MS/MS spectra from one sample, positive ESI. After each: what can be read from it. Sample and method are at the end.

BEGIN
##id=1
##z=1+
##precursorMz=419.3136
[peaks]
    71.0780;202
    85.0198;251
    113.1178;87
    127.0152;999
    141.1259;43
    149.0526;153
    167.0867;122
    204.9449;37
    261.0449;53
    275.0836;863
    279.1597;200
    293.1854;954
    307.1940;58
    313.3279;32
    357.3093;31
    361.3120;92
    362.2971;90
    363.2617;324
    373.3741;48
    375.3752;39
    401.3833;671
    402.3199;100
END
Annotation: The ion is C26H43O4+. A better scan would help confirm this. Some main peaks are unassigned, so the spectrum may be mixed. Elutes at 2207 s.

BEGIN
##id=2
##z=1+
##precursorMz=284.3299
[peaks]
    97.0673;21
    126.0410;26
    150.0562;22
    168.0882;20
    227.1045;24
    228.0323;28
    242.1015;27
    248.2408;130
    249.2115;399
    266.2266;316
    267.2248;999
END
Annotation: Best ion formula, uncertain: C19H42N+. A better scan would help confirm this. Some main peaks are unassigned, so the spectrum may be mixed. Elutes at 2213 s.

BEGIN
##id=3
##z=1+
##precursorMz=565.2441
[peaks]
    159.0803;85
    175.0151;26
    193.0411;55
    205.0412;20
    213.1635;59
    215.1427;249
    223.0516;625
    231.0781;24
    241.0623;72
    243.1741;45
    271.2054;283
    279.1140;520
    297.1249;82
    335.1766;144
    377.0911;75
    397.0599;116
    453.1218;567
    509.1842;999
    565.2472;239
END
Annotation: Best ion formula, uncertain: C29H43O7P2+. Confidence 0.58. Elutes at 2216 s.
Assigned peaks: 159.0803 = C11H11O+; 213.1635 = C16H21+; 215.1427 = C15H19O+; 223.0516 = C11H12O3P+; 241.0623 = C11H14O4P+; 243.1741 = C17H23O+; 271.2054 = C19H27O+; 279.1140 = C15H20O3P+; 297.1249 = C15H22O4P+; 335.1766 = C19H28O3P+; 377.0911 = C15H23O7P2+; 397.0599 = C17H19O7P2+; 453.1218 = C21H27O7P2+; 509.1842 = C25H35O7P2+ loss of C4H8; 565.2472 = precursor

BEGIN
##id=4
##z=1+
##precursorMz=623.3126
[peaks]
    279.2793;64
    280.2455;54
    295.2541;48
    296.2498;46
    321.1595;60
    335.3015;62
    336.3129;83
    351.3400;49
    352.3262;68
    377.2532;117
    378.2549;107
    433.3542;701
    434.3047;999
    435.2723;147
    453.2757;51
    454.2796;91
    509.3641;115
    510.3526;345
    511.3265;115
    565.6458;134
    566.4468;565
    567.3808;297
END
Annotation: Best ion formula, uncertain: C33H51O7P2+. What was isolated is the M+2 isotope of that ion. Elutes at 2219 s.

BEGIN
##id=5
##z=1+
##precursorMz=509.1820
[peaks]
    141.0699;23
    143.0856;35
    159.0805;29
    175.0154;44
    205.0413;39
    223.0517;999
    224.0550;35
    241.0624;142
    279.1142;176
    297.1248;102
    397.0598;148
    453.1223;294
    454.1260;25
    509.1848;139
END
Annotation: Reads as metal adduct ion. Confidence 0.66. Elutes at 2219 s.

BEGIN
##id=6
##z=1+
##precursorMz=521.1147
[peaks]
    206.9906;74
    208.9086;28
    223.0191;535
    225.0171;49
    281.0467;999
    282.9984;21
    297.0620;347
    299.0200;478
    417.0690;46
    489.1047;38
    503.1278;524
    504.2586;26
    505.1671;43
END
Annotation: Reads as siloxane background ion. A better scan would help confirm this. Confidence 0.93. Elutes at 2225 s.

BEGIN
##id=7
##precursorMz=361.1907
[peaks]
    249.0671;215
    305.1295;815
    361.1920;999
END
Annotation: Best ion formula, uncertain: C21H30O3P+. Likely class: Benzene and substituted derivatives. Confidence 0.63. Elutes at 2234 s.
Assigned peaks: 249.0671 = C13H14O3P+; 305.1295 = C17H22O3P+ loss of C4H8; 361.1920 = precursor
Ranked candidates for C21H29O3P [M+H]+: CC(C)(C)c1ccc(OP(C)(=O)Oc2ccc(C(C)(C)C)cc2)cc1, p=0.19; CC(C)(C)c1ccccc1OP(C)(=O)Oc1ccccc1C(C)(C)C (in silico), p=0.03; something else, p=0.78

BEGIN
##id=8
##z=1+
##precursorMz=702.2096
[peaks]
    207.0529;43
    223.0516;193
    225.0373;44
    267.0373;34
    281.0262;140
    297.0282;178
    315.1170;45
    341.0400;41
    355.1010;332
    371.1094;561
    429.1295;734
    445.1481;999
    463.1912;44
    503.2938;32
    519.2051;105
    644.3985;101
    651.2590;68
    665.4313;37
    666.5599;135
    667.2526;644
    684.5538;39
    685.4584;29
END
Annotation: Reads as siloxane background ion. A better scan would help confirm this. Confidence 0.93. Elutes at 2242 s.

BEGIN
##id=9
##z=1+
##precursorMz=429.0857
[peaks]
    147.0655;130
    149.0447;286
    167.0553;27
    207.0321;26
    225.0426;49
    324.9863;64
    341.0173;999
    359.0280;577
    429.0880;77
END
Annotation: Reads as siloxane background ion. Confidence 0.95. Elutes at 2251 s.

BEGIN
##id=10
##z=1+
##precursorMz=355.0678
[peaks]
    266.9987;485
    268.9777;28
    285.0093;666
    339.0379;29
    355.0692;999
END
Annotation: Reads as siloxane background ion. Confidence 0.95. Elutes at 2252 s.

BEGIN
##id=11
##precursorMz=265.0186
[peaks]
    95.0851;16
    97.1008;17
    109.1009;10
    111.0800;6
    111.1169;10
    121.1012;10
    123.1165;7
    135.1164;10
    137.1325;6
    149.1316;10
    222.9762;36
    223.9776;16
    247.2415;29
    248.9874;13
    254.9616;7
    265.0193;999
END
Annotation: No formula scored well. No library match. Elutes at 2259 s.

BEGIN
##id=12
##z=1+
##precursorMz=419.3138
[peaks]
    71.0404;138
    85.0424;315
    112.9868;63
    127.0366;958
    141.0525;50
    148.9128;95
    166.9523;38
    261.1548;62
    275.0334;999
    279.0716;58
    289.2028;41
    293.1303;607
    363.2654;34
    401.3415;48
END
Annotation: The ion is C26H43O4+. A better scan would help confirm this. Some main peaks are unassigned, so the spectrum may be mixed. Elutes at 2262 s.

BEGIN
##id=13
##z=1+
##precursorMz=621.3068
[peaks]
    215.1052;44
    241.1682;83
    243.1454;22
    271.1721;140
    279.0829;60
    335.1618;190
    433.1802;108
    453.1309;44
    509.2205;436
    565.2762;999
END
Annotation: The ion is C33H51O7P2+. A better scan would help confirm this. Elutes at 2275 s.

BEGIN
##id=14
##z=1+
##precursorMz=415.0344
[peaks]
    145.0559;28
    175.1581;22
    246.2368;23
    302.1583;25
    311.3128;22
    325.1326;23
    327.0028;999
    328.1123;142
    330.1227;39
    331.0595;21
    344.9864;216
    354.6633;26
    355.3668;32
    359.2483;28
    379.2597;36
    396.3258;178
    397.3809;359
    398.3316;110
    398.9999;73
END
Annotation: Reads as inorganic or metal-containing ion. A better scan would help confirm this. Confidence 0.78. Elutes at 2282 s.

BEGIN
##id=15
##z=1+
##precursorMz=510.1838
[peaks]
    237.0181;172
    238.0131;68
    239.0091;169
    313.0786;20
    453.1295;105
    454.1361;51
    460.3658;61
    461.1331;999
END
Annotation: Tentative formulas, best first: C26H28N3O8+ (83% of fragment height). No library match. Elutes at 2283 s.

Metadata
Source: Homo sapiens
MS platform: LTQ Orbitrap Velos
Sample metadata: material: Calu-3 2B4 cells; method: lipidomics, positive mode; treatment: mock infection; time: 24 hours
Title: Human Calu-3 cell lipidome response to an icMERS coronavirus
